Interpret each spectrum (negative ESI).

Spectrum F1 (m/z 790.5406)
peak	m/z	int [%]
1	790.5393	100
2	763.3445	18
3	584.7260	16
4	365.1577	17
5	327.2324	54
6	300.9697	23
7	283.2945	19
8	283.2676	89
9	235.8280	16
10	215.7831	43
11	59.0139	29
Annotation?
Best ion formula, uncertain: C45H77NO8P-. Much of the strong signal is not assigned to this ion. Retention 9.9 min. Energy setting: 28.

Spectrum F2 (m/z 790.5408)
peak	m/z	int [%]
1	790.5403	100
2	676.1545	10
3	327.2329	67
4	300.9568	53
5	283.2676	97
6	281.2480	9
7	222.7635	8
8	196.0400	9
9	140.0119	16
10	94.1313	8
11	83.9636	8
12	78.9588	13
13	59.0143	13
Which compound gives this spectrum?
The ion is C45H77NO8P-. Retention 9.8 min. Energy setting: 28.

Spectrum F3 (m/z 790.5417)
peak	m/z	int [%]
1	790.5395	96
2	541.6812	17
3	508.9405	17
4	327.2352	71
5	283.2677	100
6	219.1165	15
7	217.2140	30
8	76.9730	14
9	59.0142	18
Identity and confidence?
The ion is C45H77NO8P-. Retention 9.7 min. Energy setting: 28.

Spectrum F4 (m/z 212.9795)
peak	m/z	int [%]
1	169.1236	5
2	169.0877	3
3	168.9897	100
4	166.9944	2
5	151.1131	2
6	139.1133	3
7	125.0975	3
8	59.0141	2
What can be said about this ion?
[M-H]- of C4HF7O2; best candidate, uncertain: PFBA, O=C(O)C(F)(F)C(F)(F)C(F)(F)F. Likely class: Alkyl halides. Retention 9.7 min. Energy setting: 28.
Structure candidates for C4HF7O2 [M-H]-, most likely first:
- 0.58 PFBA, O=C(O)C(F)(F)C(F)(F)C(F)(F)F
- 0.42 other
Peak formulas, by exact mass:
- 168.9897 C3F7- loss of CO2

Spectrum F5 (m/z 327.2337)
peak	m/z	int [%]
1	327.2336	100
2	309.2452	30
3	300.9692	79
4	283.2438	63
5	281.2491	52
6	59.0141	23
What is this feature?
The ion is C22H31O2-. May be an in-source fragment. Retention 9.7 min. Energy setting: 28.

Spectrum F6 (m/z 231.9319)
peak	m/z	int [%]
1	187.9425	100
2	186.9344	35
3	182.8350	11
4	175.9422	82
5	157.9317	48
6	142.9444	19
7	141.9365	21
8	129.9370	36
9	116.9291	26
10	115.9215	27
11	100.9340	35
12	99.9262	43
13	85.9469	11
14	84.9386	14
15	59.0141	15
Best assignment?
Likely inorganic or metal-containing ion. Retention 9.9 min. Energy setting: 28.

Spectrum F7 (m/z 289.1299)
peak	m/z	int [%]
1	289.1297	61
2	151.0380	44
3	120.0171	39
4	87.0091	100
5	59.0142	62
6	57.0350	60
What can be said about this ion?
Best ion formula, uncertain: C13H21O7-. Retention 9.9 min. Energy setting: 28.
Peak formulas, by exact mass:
- 289.1297 C13H21O7- precursor
- 87.0091 C3H3O3-
- 59.0142 C2H3O2-
- 57.0350 C3H5O-

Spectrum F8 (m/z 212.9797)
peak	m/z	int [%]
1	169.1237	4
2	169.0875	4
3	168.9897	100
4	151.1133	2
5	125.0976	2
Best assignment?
[M-H]- of C4HF7O2; best candidate, uncertain: PFBA, O=C(O)C(F)(F)C(F)(F)C(F)(F)F. Likely class: Alkyl halides. Retention 9.9 min. Energy setting: 28.
Structure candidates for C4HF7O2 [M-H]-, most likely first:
- 0.58 PFBA, O=C(O)C(F)(F)C(F)(F)C(F)(F)F
- 0.42 other
Peak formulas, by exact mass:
- 168.9897 C3F7- loss of CO2

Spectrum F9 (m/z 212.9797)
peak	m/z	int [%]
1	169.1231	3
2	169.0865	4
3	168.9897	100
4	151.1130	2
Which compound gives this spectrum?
[M-H]- of C4HF7O2; best candidate, uncertain: PFBA, O=C(O)C(F)(F)C(F)(F)C(F)(F)F. Likely class: Alkyl halides. Retention 10.0 min. Energy setting: 28.
Structure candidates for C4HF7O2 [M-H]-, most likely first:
- 0.58 PFBA, O=C(O)C(F)(F)C(F)(F)C(F)(F)F
- 0.42 other
Peak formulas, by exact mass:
- 168.9897 C3F7- loss of CO2

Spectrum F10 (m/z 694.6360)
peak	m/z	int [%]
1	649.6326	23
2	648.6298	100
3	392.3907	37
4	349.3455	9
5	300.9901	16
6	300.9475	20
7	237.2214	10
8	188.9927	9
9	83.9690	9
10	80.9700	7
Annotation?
The ion is C43H84NO5-. Likely class: Sphingolipids. This scan alone may not settle the call. Retention 9.8 min. Energy setting: 28.
Peak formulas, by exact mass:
- 648.6298 C42H82NO3- loss of CH2O2
- 392.3907 C26H50NO-

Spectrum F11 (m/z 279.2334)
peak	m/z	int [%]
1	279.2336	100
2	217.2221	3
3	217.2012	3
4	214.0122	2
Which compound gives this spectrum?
Best ion formula, uncertain: C18H31O2-. May be an in-source fragment. Retention 10.0 min. Energy setting: 28.

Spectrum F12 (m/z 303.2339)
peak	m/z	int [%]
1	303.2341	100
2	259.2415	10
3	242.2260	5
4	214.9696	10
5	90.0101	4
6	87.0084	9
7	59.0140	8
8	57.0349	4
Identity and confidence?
Best ion formula, uncertain: C20H31O2-. This scan alone may not settle the call. Retention 10.0 min. Energy setting: 28.

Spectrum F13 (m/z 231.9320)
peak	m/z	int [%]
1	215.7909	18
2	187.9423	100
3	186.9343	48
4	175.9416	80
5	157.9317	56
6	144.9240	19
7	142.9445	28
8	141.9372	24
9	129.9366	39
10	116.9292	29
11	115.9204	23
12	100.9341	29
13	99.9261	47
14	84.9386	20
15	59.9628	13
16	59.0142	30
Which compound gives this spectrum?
Likely inorganic or metal-containing ion. Retention 9.8 min. Energy setting: 28.

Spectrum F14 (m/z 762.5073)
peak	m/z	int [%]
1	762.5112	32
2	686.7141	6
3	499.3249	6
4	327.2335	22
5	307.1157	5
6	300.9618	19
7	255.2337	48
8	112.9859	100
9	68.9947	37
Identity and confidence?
The ion is C43H73NO8P-. This scan alone may not settle the call. Much of the strong signal is not assigned to this ion. Retention 9.6 min. Energy setting: 28.

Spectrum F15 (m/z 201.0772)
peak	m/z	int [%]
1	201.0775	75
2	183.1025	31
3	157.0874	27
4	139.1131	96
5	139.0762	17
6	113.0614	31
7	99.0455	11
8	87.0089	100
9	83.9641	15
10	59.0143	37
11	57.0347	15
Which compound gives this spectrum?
Best ion formula, uncertain: C9H13O5-. This spectrum alone may not be enough to confirm it. The spectrum may be mixed. Retention 9.9 min. Energy setting: 28.
Peak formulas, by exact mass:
- 201.0775 C9H13O5- precursor
- 157.0874 C8H13O3- loss of CO2
- 139.0762 C8H11O2- loss of CH2O3
- 113.0614 C6H9O2- loss of C3H4O3
- 99.0455 C5H7O2-
- 87.0089 C3H3O3-
- 59.0143 C2H3O2-
- 57.0347 C3H5O-

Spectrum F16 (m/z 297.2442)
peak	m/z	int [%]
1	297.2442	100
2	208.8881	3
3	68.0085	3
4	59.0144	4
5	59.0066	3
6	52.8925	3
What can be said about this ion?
The ion is C18H33O3-. Retention 9.6 min. Energy setting: 28.

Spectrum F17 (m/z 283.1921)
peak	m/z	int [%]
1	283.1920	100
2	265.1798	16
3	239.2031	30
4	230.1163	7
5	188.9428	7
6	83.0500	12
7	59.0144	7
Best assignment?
The ion is C16H27O4-. The spectrum may be mixed. Retention 10.0 min. Energy setting: 28.

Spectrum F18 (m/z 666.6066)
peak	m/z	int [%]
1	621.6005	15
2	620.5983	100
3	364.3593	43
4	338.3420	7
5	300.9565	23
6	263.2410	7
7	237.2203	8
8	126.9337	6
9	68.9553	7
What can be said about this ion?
The ion is C41H80NO5-. Likely class: Sphingolipids. This scan alone may not settle the call. Retention 9.6 min. Energy setting: 28.
Peak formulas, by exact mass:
- 620.5983 C40H78NO3- loss of CH2O2
- 364.3593 C24H46NO-
- 338.3420 C22H44NO-

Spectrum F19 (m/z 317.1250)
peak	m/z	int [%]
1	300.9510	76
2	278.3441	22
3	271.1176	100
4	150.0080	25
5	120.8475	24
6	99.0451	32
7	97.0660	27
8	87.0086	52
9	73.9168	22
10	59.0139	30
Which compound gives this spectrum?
The ion is C14H21O8-. This scan alone may not settle the call. Retention 9.9 min. Energy setting: 28.

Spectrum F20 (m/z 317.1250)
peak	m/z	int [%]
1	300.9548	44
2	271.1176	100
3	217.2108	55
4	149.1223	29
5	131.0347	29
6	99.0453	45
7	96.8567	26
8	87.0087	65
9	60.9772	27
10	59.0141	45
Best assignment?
The ion is C14H21O8-. This scan alone may not settle the call. Retention 10.0 min. Energy setting: 28.

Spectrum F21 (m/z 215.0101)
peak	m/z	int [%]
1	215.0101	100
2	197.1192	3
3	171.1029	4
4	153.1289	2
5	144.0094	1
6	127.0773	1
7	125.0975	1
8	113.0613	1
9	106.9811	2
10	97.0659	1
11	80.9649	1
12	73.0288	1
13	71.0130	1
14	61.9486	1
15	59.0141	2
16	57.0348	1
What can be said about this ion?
Fragments with one fitting formula: 59.0141 C2H3O2-, 57.0348 C3H5O-. No formula scored well. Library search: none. Retention 9.7 min. Energy setting: 28.

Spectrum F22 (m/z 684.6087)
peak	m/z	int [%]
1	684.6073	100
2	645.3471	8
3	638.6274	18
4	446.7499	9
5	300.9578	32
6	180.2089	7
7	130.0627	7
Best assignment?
Likely inorganic or metal-containing ion. Retention 9.6 min. Energy setting: 28.

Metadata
Source: Mus musculus
MS platform: Thermo Q Exactive HF hybrid Orbitrap
Sample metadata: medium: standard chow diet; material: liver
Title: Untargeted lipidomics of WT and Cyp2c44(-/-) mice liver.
